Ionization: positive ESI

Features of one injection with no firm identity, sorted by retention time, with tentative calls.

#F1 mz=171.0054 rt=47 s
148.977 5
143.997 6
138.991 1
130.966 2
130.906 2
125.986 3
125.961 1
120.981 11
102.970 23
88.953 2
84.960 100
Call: Tentative composition C3H8O6P+. Much of the strong signal is not assigned to this ion.

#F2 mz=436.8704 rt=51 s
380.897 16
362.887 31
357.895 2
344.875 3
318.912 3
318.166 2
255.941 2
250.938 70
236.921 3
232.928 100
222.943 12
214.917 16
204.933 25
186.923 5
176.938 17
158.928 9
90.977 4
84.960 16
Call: Likely inorganic or metal-containing ion. Confidence 0.65.

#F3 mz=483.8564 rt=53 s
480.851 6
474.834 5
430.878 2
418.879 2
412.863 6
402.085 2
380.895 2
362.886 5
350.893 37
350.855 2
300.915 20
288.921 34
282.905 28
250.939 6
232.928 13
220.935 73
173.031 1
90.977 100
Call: Likely inorganic or metal-containing ion. Confidence 0.65.
